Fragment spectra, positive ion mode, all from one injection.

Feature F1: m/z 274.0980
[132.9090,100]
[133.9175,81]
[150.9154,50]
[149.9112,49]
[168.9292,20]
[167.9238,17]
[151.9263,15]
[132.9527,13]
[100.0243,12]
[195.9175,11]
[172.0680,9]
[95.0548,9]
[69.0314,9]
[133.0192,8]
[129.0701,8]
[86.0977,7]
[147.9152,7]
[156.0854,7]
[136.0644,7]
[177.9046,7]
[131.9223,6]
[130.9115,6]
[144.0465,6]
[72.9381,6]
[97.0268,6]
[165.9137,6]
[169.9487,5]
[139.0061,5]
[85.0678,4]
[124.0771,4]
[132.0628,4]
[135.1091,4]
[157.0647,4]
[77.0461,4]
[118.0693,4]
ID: Fragments with one fitting formula: 129.0701 C10H9+, 86.0977 C5H12N+. No formula scored well. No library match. Elutes at 1.8 min.

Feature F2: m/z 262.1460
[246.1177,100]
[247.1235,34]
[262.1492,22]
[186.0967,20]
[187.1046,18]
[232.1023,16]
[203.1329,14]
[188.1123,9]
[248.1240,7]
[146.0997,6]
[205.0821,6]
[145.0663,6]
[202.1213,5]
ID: Tentative composition C15H20NO3+. A better scan would help confirm this. Much of the strong signal is not assigned to this ion. Elutes at 2.7 min.

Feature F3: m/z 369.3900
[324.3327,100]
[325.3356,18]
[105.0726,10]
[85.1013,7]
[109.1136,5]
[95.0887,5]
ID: Precursor loses C2H7N to 324.3327. Fragments with one fitting formula: 85.1013 C6H13+. No formula scored well. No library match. Elutes at 2.5 min.

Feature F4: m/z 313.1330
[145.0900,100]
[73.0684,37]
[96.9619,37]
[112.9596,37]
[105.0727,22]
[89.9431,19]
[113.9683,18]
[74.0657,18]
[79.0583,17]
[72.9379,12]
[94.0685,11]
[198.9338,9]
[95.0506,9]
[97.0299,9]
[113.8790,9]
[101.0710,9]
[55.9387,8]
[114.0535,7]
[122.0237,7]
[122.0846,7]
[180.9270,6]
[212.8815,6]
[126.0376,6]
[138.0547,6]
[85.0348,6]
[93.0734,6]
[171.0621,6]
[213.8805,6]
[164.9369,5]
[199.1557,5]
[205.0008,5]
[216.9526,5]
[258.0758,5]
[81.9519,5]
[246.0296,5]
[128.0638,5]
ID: Fragments with one fitting formula: 101.0710 C4H9N2O+, 97.0299 C5H5O2+, 95.0506 C6H7O+. No formula scored well. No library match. Elutes at 2.3 min.

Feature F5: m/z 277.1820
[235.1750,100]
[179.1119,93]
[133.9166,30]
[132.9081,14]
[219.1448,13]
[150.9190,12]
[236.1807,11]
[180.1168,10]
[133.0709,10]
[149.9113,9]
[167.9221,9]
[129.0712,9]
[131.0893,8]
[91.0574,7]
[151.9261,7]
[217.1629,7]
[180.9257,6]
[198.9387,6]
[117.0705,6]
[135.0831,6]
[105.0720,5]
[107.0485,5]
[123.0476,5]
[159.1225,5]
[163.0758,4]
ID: C17H25O3+; most likely C17H24O3 as [M+H]+. No structure assigned. Much of the strong signal is not assigned to this ion. Elutes at 2.7 min.

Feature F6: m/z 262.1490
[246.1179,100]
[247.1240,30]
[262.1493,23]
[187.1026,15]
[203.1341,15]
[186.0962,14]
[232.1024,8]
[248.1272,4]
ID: Ranked ion formulas (unconfirmed): C12H24NO3S+ (score 0.39, explains 43%). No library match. Elutes at 2.7 min.

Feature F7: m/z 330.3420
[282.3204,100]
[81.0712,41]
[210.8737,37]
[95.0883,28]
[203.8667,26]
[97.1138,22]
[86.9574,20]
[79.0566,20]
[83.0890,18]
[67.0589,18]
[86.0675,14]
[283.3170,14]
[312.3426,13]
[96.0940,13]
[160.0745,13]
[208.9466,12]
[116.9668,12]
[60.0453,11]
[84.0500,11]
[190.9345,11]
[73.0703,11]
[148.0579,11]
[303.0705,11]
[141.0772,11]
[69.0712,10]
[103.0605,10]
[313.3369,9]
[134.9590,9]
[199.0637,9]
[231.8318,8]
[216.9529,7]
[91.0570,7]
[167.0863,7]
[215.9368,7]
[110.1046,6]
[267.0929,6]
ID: Fragments with one fitting formula: 81.0712 C6H9+, 60.0453 C2H6NO+. No formula scored well. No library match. Elutes at 1.9 min.

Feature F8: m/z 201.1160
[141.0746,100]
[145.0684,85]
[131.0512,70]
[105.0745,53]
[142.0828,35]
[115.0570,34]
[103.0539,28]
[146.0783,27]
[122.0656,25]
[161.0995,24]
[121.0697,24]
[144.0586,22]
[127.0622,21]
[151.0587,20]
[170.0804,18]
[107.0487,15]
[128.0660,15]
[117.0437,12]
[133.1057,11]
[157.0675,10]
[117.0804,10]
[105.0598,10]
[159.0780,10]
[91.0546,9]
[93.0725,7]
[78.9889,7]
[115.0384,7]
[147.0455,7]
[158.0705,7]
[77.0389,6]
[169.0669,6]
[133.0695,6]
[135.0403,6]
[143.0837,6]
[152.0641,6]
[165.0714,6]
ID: No formula scored well. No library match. Elutes at 2.7 min.

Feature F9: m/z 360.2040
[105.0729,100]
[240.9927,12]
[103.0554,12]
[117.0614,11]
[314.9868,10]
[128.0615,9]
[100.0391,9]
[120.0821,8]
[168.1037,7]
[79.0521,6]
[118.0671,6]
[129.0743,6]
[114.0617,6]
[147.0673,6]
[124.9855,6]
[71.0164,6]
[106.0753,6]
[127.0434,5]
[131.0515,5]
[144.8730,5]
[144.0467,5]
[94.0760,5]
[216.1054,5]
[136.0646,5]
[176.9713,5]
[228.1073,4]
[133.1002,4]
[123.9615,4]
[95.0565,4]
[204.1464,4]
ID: Fragments with one fitting formula: 168.1037 C9H14NO2+, 120.0821 C8H10N+, 103.0554 C8H7+. No formula scored well. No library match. Elutes at 1.8 min.

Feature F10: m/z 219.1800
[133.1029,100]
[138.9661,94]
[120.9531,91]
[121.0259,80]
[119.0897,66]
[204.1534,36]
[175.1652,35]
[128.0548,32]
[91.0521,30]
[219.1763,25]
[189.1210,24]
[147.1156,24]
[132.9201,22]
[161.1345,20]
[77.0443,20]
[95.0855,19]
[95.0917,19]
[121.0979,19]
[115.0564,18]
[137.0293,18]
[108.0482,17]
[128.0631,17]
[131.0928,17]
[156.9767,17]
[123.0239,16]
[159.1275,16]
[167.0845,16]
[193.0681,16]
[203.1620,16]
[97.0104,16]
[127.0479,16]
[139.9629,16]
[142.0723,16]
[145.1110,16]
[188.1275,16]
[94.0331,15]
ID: No formula scored well. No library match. Elutes at 2.2 min.

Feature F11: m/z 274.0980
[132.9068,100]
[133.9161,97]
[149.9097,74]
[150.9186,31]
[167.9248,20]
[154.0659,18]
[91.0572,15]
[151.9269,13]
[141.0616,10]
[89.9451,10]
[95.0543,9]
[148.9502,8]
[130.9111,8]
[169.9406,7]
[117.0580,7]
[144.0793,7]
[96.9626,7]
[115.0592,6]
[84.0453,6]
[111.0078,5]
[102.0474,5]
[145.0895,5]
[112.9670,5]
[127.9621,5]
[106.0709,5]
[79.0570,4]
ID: Fragments with one fitting formula: 84.0453 C4H6NO+. No formula scored well. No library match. Elutes at 1.8 min.

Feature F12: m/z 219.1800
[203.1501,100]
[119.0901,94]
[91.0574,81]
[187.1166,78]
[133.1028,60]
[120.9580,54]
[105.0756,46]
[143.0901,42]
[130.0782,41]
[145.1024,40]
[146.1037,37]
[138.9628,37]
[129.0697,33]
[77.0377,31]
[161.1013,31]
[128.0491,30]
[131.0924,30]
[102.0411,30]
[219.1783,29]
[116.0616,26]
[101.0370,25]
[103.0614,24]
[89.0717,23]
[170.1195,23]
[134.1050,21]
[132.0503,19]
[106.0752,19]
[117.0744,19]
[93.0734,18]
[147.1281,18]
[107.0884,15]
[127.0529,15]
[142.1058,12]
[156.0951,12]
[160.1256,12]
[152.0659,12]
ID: No formula scored well. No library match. Elutes at 2.2 min.

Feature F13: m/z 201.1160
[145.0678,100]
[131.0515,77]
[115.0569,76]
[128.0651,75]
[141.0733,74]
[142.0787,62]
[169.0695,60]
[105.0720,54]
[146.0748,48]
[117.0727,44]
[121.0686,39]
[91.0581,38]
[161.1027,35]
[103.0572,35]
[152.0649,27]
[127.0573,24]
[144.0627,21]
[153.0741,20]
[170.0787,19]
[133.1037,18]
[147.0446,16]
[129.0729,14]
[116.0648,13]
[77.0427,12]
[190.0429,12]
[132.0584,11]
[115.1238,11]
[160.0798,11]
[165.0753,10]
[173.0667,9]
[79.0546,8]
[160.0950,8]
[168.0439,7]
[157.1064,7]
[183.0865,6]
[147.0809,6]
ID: Fragments with one fitting formula: 115.1238 C6H15N2+, 79.0546 C6H7+. No formula scored well. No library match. Elutes at 2.7 min.

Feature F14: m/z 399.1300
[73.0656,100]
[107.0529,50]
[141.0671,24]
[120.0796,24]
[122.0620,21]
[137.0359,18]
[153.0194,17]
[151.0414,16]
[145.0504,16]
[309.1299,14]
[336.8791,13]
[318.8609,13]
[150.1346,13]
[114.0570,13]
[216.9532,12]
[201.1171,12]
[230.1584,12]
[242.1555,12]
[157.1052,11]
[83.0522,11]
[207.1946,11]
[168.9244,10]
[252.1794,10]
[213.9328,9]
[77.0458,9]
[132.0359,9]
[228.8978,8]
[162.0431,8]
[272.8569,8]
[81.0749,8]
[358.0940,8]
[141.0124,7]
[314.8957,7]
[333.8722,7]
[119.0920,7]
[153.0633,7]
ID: Fragments with one fitting formula: 141.0671 C6H9N2O2+, 73.0656 C4H9O+. No formula scored well. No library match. Elutes at 2.6 min.

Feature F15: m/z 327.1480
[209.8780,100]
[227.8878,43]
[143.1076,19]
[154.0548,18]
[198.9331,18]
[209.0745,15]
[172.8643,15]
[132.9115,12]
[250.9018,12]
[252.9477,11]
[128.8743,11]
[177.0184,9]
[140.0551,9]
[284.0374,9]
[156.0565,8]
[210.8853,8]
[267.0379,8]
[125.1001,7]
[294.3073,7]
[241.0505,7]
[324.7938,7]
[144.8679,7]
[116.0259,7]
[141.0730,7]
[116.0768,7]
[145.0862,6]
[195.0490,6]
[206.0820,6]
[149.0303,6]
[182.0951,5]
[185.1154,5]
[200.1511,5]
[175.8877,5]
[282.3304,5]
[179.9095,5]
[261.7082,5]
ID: Fragments with one fitting formula: 156.0565 C9H6N3+, 143.1076 C8H15O2+. No formula scored well. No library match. Elutes at 2.0 min.

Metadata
Organism: Bacillus velezensis and Rhizoctonia solani
Mass spectrometer: Xevo G2 Q-Tof
Preparation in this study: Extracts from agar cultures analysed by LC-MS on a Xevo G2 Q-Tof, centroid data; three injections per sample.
Sample: treatment: co-culture with R. solani; setting: co-culture zone, pathogen side
Study: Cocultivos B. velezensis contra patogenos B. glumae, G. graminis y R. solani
Keywords: coculture
Repository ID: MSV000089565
